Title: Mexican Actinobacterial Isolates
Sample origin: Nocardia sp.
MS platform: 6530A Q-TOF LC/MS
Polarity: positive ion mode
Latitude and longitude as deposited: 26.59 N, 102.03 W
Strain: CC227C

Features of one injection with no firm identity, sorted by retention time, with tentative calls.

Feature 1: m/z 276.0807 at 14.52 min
strong (>30%): 244.0527 [C12H10N3OS+ loss of CH4O] 276.0788 [precursor]
medium (5-30%): 182.0629 [C9H12NOS+ loss of C4H2N2O] 198.0658 [C11H8N3O+ loss of C2H6OS] 210.0682 217.0317 [C12H9O2S+ loss of CH5N3] 226.0404 [C12H8N3S+ loss of CH6O2] 243.0514 245.0557
weak (<5%): 61.0059 212.0279 230.8858 231.0546 244.3011 244.8599 245.1165 258.0692 258.7780
[M+H]+ of C13H13N3O2S; probably Collismycin A, COc1cc(-c2ccccn2)nc(C=NO)c1SC or a near isomer.
Candidates for C13H13N3O2S [M+H]+, with the chance of each: Collismycin A, COc1cc(-c2ccccn2)nc(C=NO)c1SC (0.37); none of these (0.63)

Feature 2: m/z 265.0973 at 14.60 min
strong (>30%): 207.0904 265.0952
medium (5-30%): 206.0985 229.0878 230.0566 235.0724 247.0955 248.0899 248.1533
Ion formula C16H13N2O2+; adduct and structure open. A better scan would help confirm this.

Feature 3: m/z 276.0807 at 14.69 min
strong (>30%): 244.0515 276.0844
medium (5-30%): 212.0959 217.0382 229.0627 231.0519 242.0423 243.0369 258.0695
weak (<5%): 176.0427 185.0675 202.0719 210.0675 215.0703 228.9768 244.1990
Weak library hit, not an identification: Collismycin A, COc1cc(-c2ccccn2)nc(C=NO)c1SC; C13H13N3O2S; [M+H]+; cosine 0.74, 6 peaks. Tentative formulas, best first: C13H14N3O2S+ (score 0.41, explains 55%). Neutral losses: H2O to 258.0695, CH4O to 244.0515.

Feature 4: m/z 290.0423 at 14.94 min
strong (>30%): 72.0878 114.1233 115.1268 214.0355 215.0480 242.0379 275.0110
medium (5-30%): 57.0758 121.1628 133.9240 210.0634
Tentative composition C13H12N3OS2+. Much of the strong signal is not assigned to this ion.

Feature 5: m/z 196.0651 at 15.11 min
strong (>30%): 148.0627 [C6H6N5+ loss of CH4S] 196.0668 [precursor]
medium (5-30%): 122.0559 132.0513
weak (<5%): 79.0267 177.1648 181.0491
Ion C7H10N5S+, likely [M+H]+ of C7H9N5S; structure open. A better scan would help confirm this.
Candidates for C7H9N5S [M+H]+, with the chance of each: N-methyl-2-methylsulfanyl-7H-purin-6-amine, CNc1nc(SC)nc2nc[nH]c12 (0.33); none of these (0.67)

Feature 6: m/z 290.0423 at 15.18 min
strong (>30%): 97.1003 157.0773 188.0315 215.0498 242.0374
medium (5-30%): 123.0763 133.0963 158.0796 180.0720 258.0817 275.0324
Neutral losses: CH4S to 242.0374.

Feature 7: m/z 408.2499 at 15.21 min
strong (>30%): 103.0502 [C3H7N2O2+] 120.0788 [C8H10N+]
medium (5-30%): 70.0647 [C4H8N+] 121.0830 181.0401 259.0492 323.1038 348.1556 397.0569
weak (<5%): 86.1027 188.1340
Tentative composition C21H34N3O5+.

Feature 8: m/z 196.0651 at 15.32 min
strong (>30%): 196.0651 [precursor]
medium (5-30%): 148.0607 [C6H6N5+ loss of CH4S] 181.0345
weak (<5%): 150.0745 155.0143
Tentative composition C7H10N5S+.
Candidates for C7H9N5S [M+H]+, with the chance of each: 9-methyl-6-methylsulfanylpurin-2-amine, CSc1nc(N)nc2c1ncn2C (0.10); none of these (0.90)

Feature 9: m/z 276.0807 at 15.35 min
strong (>30%): 244.0550 [C12H10N3OS+ loss of CH4O] 276.0805 [precursor]
medium (5-30%): 210.0583 [C10H12NO2S+ loss of C3H2N2] 215.0391 243.0524 258.0744
weak (<5%): 181.0608 198.0728 202.0722 209.0581 212.0765 216.0223 [C10H6N3OS+ loss of C3H8O] 231.0500 244.2988
Likely Collismycin A, COc1cc(-c2ccccn2)nc(C=NO)c1SC (C13H13N3O2S, [M+H]+).
Candidates for C13H13N3O2S [M+H]+, with the chance of each: Collismycin A, COc1cc(-c2ccccn2)nc(C=NO)c1SC (0.81); none of these (0.19)

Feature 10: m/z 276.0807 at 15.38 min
strong (>30%): 244.0535 [C12H10N3OS+ loss of CH4O] 276.0809 [precursor]
medium (5-30%): 79.0399 202.0692 [C12H12NS+ loss of CH2N2O2] 212.0834 216.0352 216.0739 [C11H10N3O2+ loss of C2H4S] 233.0764 [C12H13N2OS+ loss of HNCO] 258.0700 [C13H12N3OS+ loss of H2O] 261.0668
weak (<5%): 198.0661
[M+H]+ of C13H13N3O2S; best candidate, uncertain: Collismycin A, COc1cc(-c2ccccn2)nc(C=NO)c1SC. Class: Pyridines and derivatives.
Candidates for C13H13N3O2S [M+H]+, with the chance of each: Collismycin A, COc1cc(-c2ccccn2)nc(C=NO)c1SC (0.65); none of these (0.35)

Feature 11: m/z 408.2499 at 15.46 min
strong (>30%): 72.0785 86.0958 [C5H12N+] 103.0535 [C8H7+] 120.0811 [C8H10N+]
medium (5-30%): 99.0387 119.9939 [C2H2NO5+] 121.0759 [C7H9N2+] 133.1077 144.1060
Ion C21H34N3O5+, likely [M+H]+ of C21H33N3O5; structure open.
Candidates for C21H33N3O5 [M+H]+, with the chance of each: CCC(C)C(NC(=O)C(NC(=O)C(O)C(N)Cc1ccccc1)C(C)C)C(=O)O (0.16); CC(C)CC(NC(=O)C(O)C(N)Cc1ccccc1)C(=O)NC(C(=O)O)C(C)C (in silico) (0.14); none of these (0.70)

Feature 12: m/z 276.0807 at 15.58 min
strong (>30%): 244.0516 [C12H10N3OS+ loss of CH4O] 276.0831
medium (5-30%): 155.0594 [C10H7N2+] 170.0848 182.0686 212.0757 215.0236 228.0297 243.0438 258.0761
weak (<5%): 216.0375 232.0740 232.7917
Likely Collismycin A, COc1cc(-c2ccccn2)nc(C=NO)c1SC (C13H13N3O2S, [M+H]+).
Candidates for C13H13N3O2S [M+H]+, with the chance of each: Collismycin A, COc1cc(-c2ccccn2)nc(C=NO)c1SC (0.83); none of these (0.17)

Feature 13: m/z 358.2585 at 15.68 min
strong (>30%): 145.0495 [C6H9O4+] 258.1685 [C13H24NO4+]
medium (5-30%): 70.0644 [C4H8N+] 123.1174 [C9H15+] 128.1022 198.1049 201.1109 [C10H17O4+] 216.1129 218.1315 269.9775 312.2049 358.2561 [precursor]
weak (<5%): 199.8207 284.1757
Tentative composition C19H36NO5+.
Candidates for C19H35NO5 [M+H]+, with the chance of each: CCC(CC)(C(=O)OC)C(=O)OCCN1C(C)(C)CC(O)CC1(C)C (0.35); none of these (0.65)

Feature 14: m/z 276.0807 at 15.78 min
strong (>30%): 244.0556 [C12H10N3OS+ loss of CH4O] 276.0826 [precursor]
medium (5-30%): 173.0667 181.0619 198.0622 200.0302 214.0396 215.0228 217.0417 [C11H9N2OS+ loss of C2H5NO] 242.0381 [C12H8N3OS+ loss of CH6O] 243.0450 258.0733
weak (<5%): 209.0527 233.0780
[M+H]+ of C13H13N3O2S; best candidate, uncertain: Collismycin A, COc1cc(-c2ccccn2)nc(C=NO)c1SC. Class: Pyridines and derivatives. A better scan would help confirm this.
Candidates for C13H13N3O2S [M+H]+, with the chance of each: Collismycin A, COc1cc(-c2ccccn2)nc(C=NO)c1SC (0.65); none of these (0.35)

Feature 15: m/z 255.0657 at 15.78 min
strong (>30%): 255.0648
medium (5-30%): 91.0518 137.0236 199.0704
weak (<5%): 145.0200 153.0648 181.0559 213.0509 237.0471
Ion C15H11O4+, likely [M+H]+ of C15H10O4; structure open.

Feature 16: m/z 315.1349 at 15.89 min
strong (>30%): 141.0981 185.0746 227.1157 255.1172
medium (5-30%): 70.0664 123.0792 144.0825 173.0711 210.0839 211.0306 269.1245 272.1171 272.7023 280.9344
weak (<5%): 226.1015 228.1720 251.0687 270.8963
Tentative composition C17H19N2O4+. Much of the strong signal is not assigned to this ion.

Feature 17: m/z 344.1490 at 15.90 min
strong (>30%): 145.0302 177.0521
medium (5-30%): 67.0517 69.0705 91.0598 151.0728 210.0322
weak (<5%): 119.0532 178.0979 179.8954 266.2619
Ion formula C19H22NO5+; adduct and structure open. A better scan would help confirm this. Much of the strong signal is not assigned to this ion.

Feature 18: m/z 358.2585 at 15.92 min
strong (>30%): 57.0686 [C4H9+] 86.0976 [C5H12N+] 201.1144 218.1384 [C10H20NO4+] 258.1605
medium (5-30%): 85.0619 102.0934 114.0519 126.0582 145.0405 157.0751 218.0931 358.2575 [precursor]
Tentative composition C19H36NO5+. A better scan would help confirm this.

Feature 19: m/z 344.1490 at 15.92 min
strong (>30%): 72.0855 145.0278 [C9H5O2+] 151.0743 [C9H11O2+] 177.0544 [C10H9O3+] 251.0654
medium (5-30%): 89.0380 [C7H5+] 117.0333 [C8H5O+] 142.0499 [C6H8NO3+] 167.0807 327.1696
[M+H]+ of C19H21NO5; best candidate, uncertain: n-feruloyl-3-methoxytyramine, COc1cc(C=CC(=O)NCCc2ccc(O)c(OC)c2)ccc1O.
Candidates for C19H21NO5 [M+H]+, with the chance of each: n-feruloyl-3-methoxytyramine, COc1cc(C=CC(=O)NCCc2ccc(O)c(OC)c2)ccc1O (0.61); COc1cc(C=CC(=O)NCC(OC)c2ccc(O)cc2)ccc1O (0.07); COc1ccc(C=CC(=O)NCCc2ccc(O)c(OC)c2)cc1O (0.07); Feruloyl O-methyldopamine, COc1ccc(CCNC(=O)C=Cc2ccc(O)c(OC)c2)cc1O (0.06); COc1cc(C=CC(=O)NCCc2ccc(O)c(CO)c2)ccc1O (0.04); none of these (0.15)

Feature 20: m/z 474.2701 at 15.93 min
strong (>30%): 260.1479 [C12H22NO5+]
medium (5-30%): 57.0675 84.0795 [C5H10N+] 115.0357 123.1148 [C9H15+] 142.0991 159.0612 176.1145 220.1142 [C16H14N+] 228.1188 408.0954
weak (<5%): 120.0814 187.8857 260.7314 342.2233 [C18H32NO5+]
Ion C23H40NO9+, likely [M+H]+ of C23H39NO9; structure open.
Candidates for C23H39NO9 [M+H]+, with the chance of each: COC(=O)CCC(=O)OCCOCCN1C(C)(C)CC(OC(=O)CCC(=O)OC)CC1(C)C (in silico) (0.22); none of these (0.78)

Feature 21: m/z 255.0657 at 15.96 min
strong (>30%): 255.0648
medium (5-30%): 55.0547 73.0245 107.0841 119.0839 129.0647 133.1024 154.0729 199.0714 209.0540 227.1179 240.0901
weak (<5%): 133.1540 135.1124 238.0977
Tentative composition C15H11O4+. A better scan would help confirm this.

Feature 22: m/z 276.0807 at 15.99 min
strong (>30%): 210.0623 244.0515 [C12H10N3OS+ loss of CH4O] 258.0674 [C13H12N3OS+ loss of H2O] 276.0775 [precursor]
medium (5-30%): 181.0630 189.0412 212.0822 [C12H10N3O+ loss of CH4OS] 215.0506 226.0540 231.0645 242.0370 [C12H8N3OS+ loss of CH6O] 243.0530
weak (<5%): 137.0150 [C6H5N2S+] 174.0762 200.0266 248.0915 258.9402
[M+H]+ of C13H13N3O2S; best candidate, uncertain: Collismycin A, COc1cc(-c2ccccn2)nc(C=NO)c1SC. Class: Pyridines and derivatives.
Candidates for C13H13N3O2S [M+H]+, with the chance of each: Collismycin A, COc1cc(-c2ccccn2)nc(C=NO)c1SC (0.66); none of these (0.34)

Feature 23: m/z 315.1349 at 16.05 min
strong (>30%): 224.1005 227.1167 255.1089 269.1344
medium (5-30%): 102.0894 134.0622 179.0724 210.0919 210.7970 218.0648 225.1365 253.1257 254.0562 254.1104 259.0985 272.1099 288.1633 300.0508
Tentative composition C17H19N2O4+. Much of the strong signal is not assigned to this ion.

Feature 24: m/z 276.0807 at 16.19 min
strong (>30%): 231.0599 [C12H11N2OS+ loss of CH3NO] 243.0474 258.0700 [C13H12N3OS+ loss of H2O] 276.0799 [precursor]
medium (5-30%): 62.0214 122.0038 [C6H4NS+] 170.0505 181.0585 182.0695 [C11H8N3+ loss of C2H6O2S] 199.0316 [C11H7N2S+ loss of C2H7NO2] 202.0731 210.0659 [C12H8N3O+ loss of CH6OS] 215.0474 216.0356 217.0475 242.0410 244.0521 245.0511
Tentatively Collismycin A, COc1cc(-c2ccccn2)nc(C=NO)c1SC or a related isomer (C13H13N3O2S, [M+H]+). Class: Pyridines and derivatives.
Candidates for C13H13N3O2S [M+H]+, with the chance of each: Collismycin A, COc1cc(-c2ccccn2)nc(C=NO)c1SC (0.36); none of these (0.64)

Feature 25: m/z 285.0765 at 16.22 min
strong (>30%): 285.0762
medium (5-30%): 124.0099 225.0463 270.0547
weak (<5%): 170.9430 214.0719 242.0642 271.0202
Tentative composition C16H13O5+.
Candidates for C16H12O5 [M+H]+, with the chance of each: wogonin, COc1c(O)cc(O)c2c(=O)cc(-c3ccccc3)oc12 (0.30); Negletein, COc1cc2oc(-c3ccccc3)cc(=O)c2c(O)c1O (0.03); none of these (0.67)
